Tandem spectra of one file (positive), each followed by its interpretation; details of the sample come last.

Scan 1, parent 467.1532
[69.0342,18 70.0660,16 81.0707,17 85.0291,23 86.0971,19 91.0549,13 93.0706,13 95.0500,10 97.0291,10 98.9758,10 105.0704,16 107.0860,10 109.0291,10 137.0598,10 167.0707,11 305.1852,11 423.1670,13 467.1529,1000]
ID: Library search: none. No formula scored well. Fragments with one fitting formula: 167.0707 C9H11O3+, 107.0860 C8H11+, 105.0704 C8H9+, 91.0549 C7H7+. Often a marker: 91.0549 (benzyl or tropylium); isomers are possible. Energy setting: 27.5.

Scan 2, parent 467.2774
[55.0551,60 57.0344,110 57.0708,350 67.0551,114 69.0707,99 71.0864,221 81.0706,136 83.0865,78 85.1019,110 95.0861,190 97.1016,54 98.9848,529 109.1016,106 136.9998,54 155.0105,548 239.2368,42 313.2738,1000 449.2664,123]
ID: Tentative composition C22H44O8P+. Class: Glycerophospholipids. Energy setting: 27.5.
Annotated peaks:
- 449.2664 = C22H42O7P+ (H2O lost)
- 313.2738 = C19H37O3+
- 239.2368 = C16H31O+
- 155.0105 = C3H8O5P+
- 136.9998 = C3H6O4P+
- 109.1016 = C8H13+
- 98.9848 = H4O4P+
- 97.1016 = C7H13+
- 95.0861 = C7H11+
- 85.1019 = C6H13+
- 83.0865 = C6H11+
- 81.0706 = C6H9+
- 71.0864 = C5H11+
- 69.0707 = C5H9+
- 67.0551 = C5H7+
- 57.0708 = C4H9+
- 57.0344 = C3H5O+
- 55.0551 = C4H7+

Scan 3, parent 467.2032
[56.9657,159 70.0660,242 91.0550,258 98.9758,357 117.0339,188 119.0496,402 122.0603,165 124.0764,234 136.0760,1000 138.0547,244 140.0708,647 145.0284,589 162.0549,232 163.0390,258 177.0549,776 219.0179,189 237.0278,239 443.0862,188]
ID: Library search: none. No formula scored well. Fragments with one fitting formula: 140.0708 C7H10NO2+, 136.0760 C8H10NO+, 124.0764 C7H10NO+, 122.0603 C7H8NO+. Often a marker: 136.0760 (tyrosine immonium); isomers are possible. Energy setting: 27.5.

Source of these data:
Species named by the depositors: Phyllostachys edulis
Acquired on: Q Exactive
Study: Reference metabolome of Phyllostachys edulis, several tissues, redundant spectra removed
